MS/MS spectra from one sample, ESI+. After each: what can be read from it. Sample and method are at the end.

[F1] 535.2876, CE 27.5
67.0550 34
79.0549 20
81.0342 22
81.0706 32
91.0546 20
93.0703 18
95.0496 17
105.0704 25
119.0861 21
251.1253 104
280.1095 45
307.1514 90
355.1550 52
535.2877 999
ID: Tentative composition C27H44NaO9+. (p = 0.57).
Assigned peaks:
535.2877: precursor
307.1514: C15H24NaO5+
280.1095: C18H16O3+•
251.1253: C12H20NaO4+
119.0861: C9H11+
105.0704: C8H9+
95.0496: C6H7O+
93.0703: C7H9+
91.0546: C7H7+
81.0706: C6H9+
81.0342: C5H5O+
79.0549: C6H7+
67.0550: C5H7+

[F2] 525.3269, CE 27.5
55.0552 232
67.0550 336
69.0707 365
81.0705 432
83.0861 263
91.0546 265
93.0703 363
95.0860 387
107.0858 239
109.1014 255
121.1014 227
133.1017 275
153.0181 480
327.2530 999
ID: Small ions: 133.1017 C10H13+, 121.1014 C9H13+, 109.1014 C8H13+, 107.0858 C8H11+, 95.0860 C7H11+, 93.0703 C7H9+, 91.0546 C7H7+, 83.0861 C6H11+. Possible markers: 91.0546 (benzyl or tropylium). No confident formula. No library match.

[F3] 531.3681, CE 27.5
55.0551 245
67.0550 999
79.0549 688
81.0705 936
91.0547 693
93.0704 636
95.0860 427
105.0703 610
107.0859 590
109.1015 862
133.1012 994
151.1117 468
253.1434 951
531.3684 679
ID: Ion C32H51O6+, likely [M+H]+ of C32H50O6; structure open. (p = 0.76).
Assigned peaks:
531.3684: precursor
253.1434: C14H21O4+
151.1117: C10H15O+
133.1012: C10H13+
109.1015: C8H13+
107.0859: C8H11+
105.0703: C8H9+
95.0860: C7H11+
93.0704: C7H9+
91.0547: C7H7+
81.0705: C6H9+
79.0549: C6H7+
67.0550: C5H7+
55.0551: C4H7+

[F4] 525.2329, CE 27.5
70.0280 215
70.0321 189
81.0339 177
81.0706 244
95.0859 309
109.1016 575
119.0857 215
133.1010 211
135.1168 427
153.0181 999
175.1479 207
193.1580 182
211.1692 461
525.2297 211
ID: Ion C26H37O11+, likely [M+H]+ of C26H36O11; structure open. Likely class: Fatty Acyls. (p = 0.79).
Assigned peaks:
525.2297: precursor
211.1692: C13H23O2+
193.1580: C13H21O+
175.1479: C13H19+
153.0181: C7H5O4+
135.1168: C10H15+
133.1010: C10H13+
119.0857: C9H11+
109.1016: C8H13+
95.0859: C7H11+
81.0706: C6H9+
81.0339: C5H5O+
Possible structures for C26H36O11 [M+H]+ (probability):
CC1=CC(=O)CC(C)(C)C1CCC(C)OC1OC(COC(=O)c2cc(O)c(O)c(O)c2)C(O)C(O)C1O: 0.30
not listed: 0.70

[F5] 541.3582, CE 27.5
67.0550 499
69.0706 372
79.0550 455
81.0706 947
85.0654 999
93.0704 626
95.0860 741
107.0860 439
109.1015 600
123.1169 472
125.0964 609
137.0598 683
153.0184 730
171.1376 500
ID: Tentative composition C26H53O11+. (p = 0.63).
Assigned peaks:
171.1376: C10H19O2+
153.0184: C7H5O4+
137.0598: C8H9O2+
125.0964: C8H13O+
123.1169: C9H15+
109.1015: C8H13+
107.0860: C8H11+
95.0860: C7H11+
93.0704: C7H9+
85.0654: C5H9O+
81.0706: C6H9+
79.0550: C6H7+
69.0706: C5H9+
67.0550: C5H7+

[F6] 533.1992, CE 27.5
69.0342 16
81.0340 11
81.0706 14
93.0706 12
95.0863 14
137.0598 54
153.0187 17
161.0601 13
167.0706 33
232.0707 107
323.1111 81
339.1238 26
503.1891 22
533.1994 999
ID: Tentative composition C25H34NaO11+. (p = 0.84).
Assigned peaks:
533.1994: precursor
503.1891: C24H32NaO10+ loss of CH2O
323.1111: C14H20NaO7+
232.0707: C11H13NaO4+•
167.0706: C9H11O3+
161.0601: C10H9O2+
153.0187: C7H5O4+
137.0598: C8H9O2+
95.0863: C7H11+
93.0706: C7H9+
81.0706: C6H9+
81.0340: C5H5O+
69.0342: C4H5O+

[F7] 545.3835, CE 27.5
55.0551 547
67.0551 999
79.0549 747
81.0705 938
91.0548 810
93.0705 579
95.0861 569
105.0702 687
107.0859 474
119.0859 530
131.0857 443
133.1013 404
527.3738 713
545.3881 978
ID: Losses from the precursor: H2O to 527.3738. Small ions: 133.1013 C10H13+, 131.0857 C10H11+, 119.0859 C9H11+, 107.0859 C8H11+, 105.0702 C8H9+, 95.0861 C7H11+, 93.0705 C7H9+, 91.0548 C7H7+. Possible markers: 91.0548 (benzyl or tropylium). No confident formula. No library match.

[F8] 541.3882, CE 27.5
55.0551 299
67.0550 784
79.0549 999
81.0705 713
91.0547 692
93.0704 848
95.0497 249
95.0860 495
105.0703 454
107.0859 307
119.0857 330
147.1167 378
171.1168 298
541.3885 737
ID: Tentative composition C34H53O5+.
Assigned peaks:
541.3885: precursor
171.1168: C13H15+
147.1167: C11H15+
119.0857: C9H11+
107.0859: C8H11+
105.0703: C8H9+
95.0860: C7H11+
95.0497: C6H7O+
93.0704: C7H9+
91.0547: C7H7+
81.0705: C6H9+
79.0549: C6H7+
67.0550: C5H7+
55.0551: C4H7+

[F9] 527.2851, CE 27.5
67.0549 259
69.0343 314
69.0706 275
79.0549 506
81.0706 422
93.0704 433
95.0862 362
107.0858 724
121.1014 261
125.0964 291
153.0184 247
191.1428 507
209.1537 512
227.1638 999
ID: Tentative composition C27H43O10+. (p = 0.86).
Assigned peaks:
227.1638: C13H23O3+
209.1537: C13H21O2+
191.1428: C13H19O+
153.0184: C7H5O4+
125.0964: C8H13O+
121.1014: C9H13+
107.0858: C8H11+
95.0862: C7H11+
93.0704: C7H9+
81.0706: C6H9+
79.0549: C6H7+
69.0706: C5H9+
69.0343: C4H5O+
67.0549: C5H7+

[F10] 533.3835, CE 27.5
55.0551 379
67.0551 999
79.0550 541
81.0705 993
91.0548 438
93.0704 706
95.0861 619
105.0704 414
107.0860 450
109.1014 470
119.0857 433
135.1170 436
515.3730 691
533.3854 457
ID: Ion C32H53O6+, likely [M+H]+ of C32H52O6; structure open. (p = 0.76).
Assigned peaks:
533.3854: precursor
515.3730: C32H51O5+ loss of H2O
135.1170: C10H15+
119.0857: C9H11+
109.1014: C8H13+
107.0860: C8H11+
105.0704: C8H9+
95.0861: C7H11+
93.0704: C7H9+
91.0548: C7H7+
81.0705: C6H9+
79.0550: C6H7+
67.0551: C5H7+
55.0551: C4H7+

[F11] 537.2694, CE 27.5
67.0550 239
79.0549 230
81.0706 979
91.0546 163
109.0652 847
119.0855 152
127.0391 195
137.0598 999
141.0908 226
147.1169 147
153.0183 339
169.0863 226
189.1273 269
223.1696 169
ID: Tentative composition C28H41O10+. (p = 0.64).
Assigned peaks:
223.1696: C14H23O2+
189.1273: C13H17O+
169.0863: C9H13O3+
153.0183: C7H5O4+
147.1169: C11H15+
141.0908: C8H13O2+
137.0598: C8H9O2+
127.0391: C6H7O3+
119.0855: C9H11+
109.0652: C7H9O+
91.0546: C7H7+
81.0706: C6H9+
79.0549: C6H7+
67.0550: C5H7+

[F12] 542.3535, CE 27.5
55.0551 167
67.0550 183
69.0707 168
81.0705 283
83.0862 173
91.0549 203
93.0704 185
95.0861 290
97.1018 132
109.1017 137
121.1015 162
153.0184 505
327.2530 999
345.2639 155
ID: Small ions: 121.1015 C9H13+, 109.1017 C8H13+, 97.1018 C7H13+, 95.0861 C7H11+, 93.0704 C7H9+. No confident formula. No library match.

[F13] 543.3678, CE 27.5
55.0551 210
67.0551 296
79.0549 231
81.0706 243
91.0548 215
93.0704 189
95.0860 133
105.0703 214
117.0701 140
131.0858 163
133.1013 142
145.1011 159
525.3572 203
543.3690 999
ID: Losses from the precursor: H2O to 525.3572. Small ions: 145.1011 C11H13+, 133.1013 C10H13+, 131.0858 C10H11+, 117.0701 C9H9+, 105.0703 C8H9+, 95.0860 C7H11+, 93.0704 C7H9+, 91.0548 C7H7+. Possible markers: 91.0548 (benzyl or tropylium). No confident formula. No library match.

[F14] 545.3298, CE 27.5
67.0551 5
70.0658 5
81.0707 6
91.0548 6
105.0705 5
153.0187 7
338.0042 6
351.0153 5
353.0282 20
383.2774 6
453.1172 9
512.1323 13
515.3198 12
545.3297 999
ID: Losses from the precursor: CH2O to 515.3198, C6H10O5 to 383.2774. Small ions: 91.0548 C7H7+. Possible markers: 91.0548 (benzyl or tropylium). No confident formula. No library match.

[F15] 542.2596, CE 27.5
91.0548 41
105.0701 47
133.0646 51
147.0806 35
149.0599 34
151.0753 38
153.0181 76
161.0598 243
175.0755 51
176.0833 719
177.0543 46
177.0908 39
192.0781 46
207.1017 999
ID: Tentative composition C26H40NO11+. (p = 0.57).
Assigned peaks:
207.1017: C12H15O3+
177.0543: C10H9O3+
176.0833: C11H12O2+•
175.0755: C11H11O2+
161.0598: C10H9O2+
153.0181: C7H5O4+
133.0646: C9H9O+
105.0701: C8H9+
91.0548: C7H7+

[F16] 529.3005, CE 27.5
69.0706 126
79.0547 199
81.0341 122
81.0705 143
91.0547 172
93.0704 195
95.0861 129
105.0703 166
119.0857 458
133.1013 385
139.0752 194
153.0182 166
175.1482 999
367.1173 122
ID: Tentative composition C27H45O10+. (p = 0.83).
Assigned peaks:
175.1482: C13H19+
153.0182: C7H5O4+
139.0752: C8H11O2+
133.1013: C10H13+
119.0857: C9H11+
105.0703: C8H9+
95.0861: C7H11+
93.0704: C7H9+
91.0547: C7H7+
81.0705: C6H9+
81.0341: C5H5O+
79.0547: C6H7+
69.0706: C5H9+

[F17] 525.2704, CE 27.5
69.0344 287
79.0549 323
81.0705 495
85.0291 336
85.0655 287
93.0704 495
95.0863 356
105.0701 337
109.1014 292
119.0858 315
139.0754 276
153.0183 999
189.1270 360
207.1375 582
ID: Tentative composition C27H41O10+. (p = 0.62).
Assigned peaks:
207.1375: C13H19O2+
189.1270: C13H17O+
153.0183: C7H5O4+
139.0754: C8H11O2+
119.0858: C9H11+
109.1014: C8H13+
105.0701: C8H9+
95.0863: C7H11+
93.0704: C7H9+
85.0655: C5H9O+
85.0291: C4H5O2+
81.0705: C6H9+
79.0549: C6H7+
69.0344: C4H5O+

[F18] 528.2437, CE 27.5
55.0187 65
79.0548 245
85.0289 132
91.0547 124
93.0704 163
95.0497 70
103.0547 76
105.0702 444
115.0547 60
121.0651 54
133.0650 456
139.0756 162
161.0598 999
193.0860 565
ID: Tentative composition C25H38NO11+. (p = 0.61).
Assigned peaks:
193.0860: C11H13O3+
161.0598: C10H9O2+
139.0756: C8H11O2+
133.0650: C9H9O+
121.0651: C8H9O+
115.0547: C9H7+
105.0702: C8H9+
103.0547: C8H7+
95.0497: C6H7O+
93.0704: C7H9+
91.0547: C7H7+
85.0289: C4H5O2+
79.0548: C6H7+
55.0187: C3H3O+

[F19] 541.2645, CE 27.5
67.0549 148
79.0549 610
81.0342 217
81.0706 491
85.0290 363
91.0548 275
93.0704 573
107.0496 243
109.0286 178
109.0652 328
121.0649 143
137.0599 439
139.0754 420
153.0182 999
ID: Tentative composition C27H41O11+. (p = 0.78).
Assigned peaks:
153.0182: C7H5O4+
139.0754: C8H11O2+
137.0599: C8H9O2+
121.0649: C8H9O+
109.0652: C7H9O+
109.0286: C6H5O2+
107.0496: C7H7O+
93.0704: C7H9+
91.0548: C7H7+
85.0290: C4H5O2+
81.0706: C6H9+
81.0342: C5H5O+
79.0549: C6H7+
67.0549: C5H7+

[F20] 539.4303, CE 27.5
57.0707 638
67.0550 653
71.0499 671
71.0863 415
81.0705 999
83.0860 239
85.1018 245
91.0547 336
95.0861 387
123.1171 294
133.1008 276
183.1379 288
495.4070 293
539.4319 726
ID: Small ions: 133.1008 C10H13+, 123.1171 C9H15+, 95.0861 C7H11+, 91.0547 C7H7+, 83.0860 C6H11+, 81.0705 C6H9+. Possible markers: 91.0547 (benzyl or tropylium). No confident formula. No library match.

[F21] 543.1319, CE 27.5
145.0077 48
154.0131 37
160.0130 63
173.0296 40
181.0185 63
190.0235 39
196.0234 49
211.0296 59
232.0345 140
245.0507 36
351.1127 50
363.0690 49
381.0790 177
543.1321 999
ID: Losses from the precursor: C6H10O5 to 381.0790, C6H12O6 to 363.0690. No confident formula. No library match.

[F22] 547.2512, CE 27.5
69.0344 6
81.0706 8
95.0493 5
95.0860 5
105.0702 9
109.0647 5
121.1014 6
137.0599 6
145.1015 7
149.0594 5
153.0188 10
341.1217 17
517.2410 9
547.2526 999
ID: Tentative composition C27H40NaO10+. (p = 0.70).
Assigned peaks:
547.2526: precursor
517.2410: C26H38NaO9+ loss of CH2O
341.1217: C14H22NaO8+
153.0188: C7H5O4+
149.0594: C9H9O2+
145.1015: C11H13+
137.0599: C8H9O2+
121.1014: C9H13+
109.0647: C7H9O+
105.0702: C8H9+
95.0860: C7H11+
95.0493: C6H7O+
81.0706: C6H9+
69.0344: C4H5O+

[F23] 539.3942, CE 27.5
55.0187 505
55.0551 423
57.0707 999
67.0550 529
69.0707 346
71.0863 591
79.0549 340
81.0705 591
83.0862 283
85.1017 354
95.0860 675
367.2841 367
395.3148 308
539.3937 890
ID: Small ions: 95.0860 C7H11+, 85.1017 C6H13+. No confident formula. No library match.

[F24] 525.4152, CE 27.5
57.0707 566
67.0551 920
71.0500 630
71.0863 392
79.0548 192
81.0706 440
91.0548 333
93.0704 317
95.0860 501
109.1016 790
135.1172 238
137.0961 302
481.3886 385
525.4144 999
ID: Small ions: 137.0961 C9H13O+, 135.1172 C10H15+, 109.1016 C8H13+, 95.0860 C7H11+, 93.0704 C7H9+, 91.0548 C7H7+. Possible markers: 91.0548 (benzyl or tropylium). No confident formula. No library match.

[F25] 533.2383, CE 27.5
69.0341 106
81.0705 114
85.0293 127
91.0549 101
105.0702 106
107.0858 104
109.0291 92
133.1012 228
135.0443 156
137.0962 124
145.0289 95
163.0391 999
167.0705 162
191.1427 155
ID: Ion C28H37O10+, likely [M+H]+ of C28H36O10; structure open. (p = 0.78).
Assigned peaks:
191.1427: C13H19O+
167.0705: C9H11O3+
163.0391: C9H7O3+
145.0289: C9H5O2+
137.0962: C9H13O+
135.0443: C8H7O2+
133.1012: C10H13+
109.0291: C6H5O2+
107.0858: C8H11+
105.0702: C8H9+
91.0549: C7H7+
85.0293: C4H5O2+
81.0705: C6H9+
69.0341: C4H5O+

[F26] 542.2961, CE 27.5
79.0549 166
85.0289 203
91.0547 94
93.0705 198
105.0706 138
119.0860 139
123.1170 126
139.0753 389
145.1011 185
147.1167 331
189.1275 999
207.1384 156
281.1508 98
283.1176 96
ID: Small ions: 147.1167 C11H15+, 145.1011 C11H13+, 123.1170 C9H15+, 119.0860 C9H11+, 93.0705 C7H9+, 91.0547 C7H7+, 85.0289 C4H5O2+. No confident formula. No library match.

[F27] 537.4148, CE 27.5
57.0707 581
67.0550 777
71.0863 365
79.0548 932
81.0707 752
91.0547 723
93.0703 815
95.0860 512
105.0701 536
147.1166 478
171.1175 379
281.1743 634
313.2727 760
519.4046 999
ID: Tentative composition C32H57O6+.
Assigned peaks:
519.4046: C32H55O5+ loss of H2O
281.1743: C16H25O4+
171.1175: C13H15+
147.1166: C11H15+
105.0701: C8H9+
95.0860: C7H11+
93.0703: C7H9+
91.0547: C7H7+
81.0707: C6H9+
79.0548: C6H7+
71.0863: C5H11+
67.0550: C5H7+
57.0707: C4H9+

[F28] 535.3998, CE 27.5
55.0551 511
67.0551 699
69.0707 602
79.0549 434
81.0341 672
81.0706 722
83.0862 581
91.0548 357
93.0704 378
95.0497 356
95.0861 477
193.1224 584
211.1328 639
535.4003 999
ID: Tentative composition C32H55O6+. (p = 0.76).
Assigned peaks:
535.4003: precursor
211.1328: C12H19O3+
193.1224: C12H17O2+
95.0861: C7H11+
95.0497: C6H7O+
93.0704: C7H9+
91.0548: C7H7+
83.0862: C6H11+
81.0706: C6H9+
81.0341: C5H5O+
79.0549: C6H7+
69.0707: C5H9+
67.0551: C5H7+
55.0551: C4H7+

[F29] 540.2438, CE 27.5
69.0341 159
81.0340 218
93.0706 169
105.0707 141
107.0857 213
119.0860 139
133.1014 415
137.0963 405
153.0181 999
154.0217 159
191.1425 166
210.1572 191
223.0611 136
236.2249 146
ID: [M+NH4]+ of C26H34O11; a weak lead is CC1=CC(=O)CC(C)(C)C1C=CC(C)OC1OC(COC(=O)c2cc(O)c(O)c(O)c2)C(O)C(O)C1O or something close to it. (p = 0.54).
Assigned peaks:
223.0611: C11H11O5+
191.1425: C13H19O+
153.0181: C7H5O4+
137.0963: C9H13O+
133.1014: C10H13+
119.0860: C9H11+
107.0857: C8H11+
105.0707: C8H9+
93.0706: C7H9+
81.0340: C5H5O+
69.0341: C4H5O+
Possible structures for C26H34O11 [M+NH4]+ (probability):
CC1=CC(=O)CC(C)(C)C1C=CC(C)OC1OC(COC(=O)c2cc(O)c(O)c(O)c2)C(O)C(O)C1O: 0.54
CC1=CC(=O)CC(C)(C)C1C=CC(C)OC1OC(C(O)C(=O)c2cc(O)c(O)c(O)c2)C(O)C(O)C1O: 0.15
not listed: 0.31

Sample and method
Species named by the depositors: Triadica sebifera
Mass spectrometer: Q Exactive
Project: Reference metabolome of Triadica sebifera, several tissues, redundant spectra removed
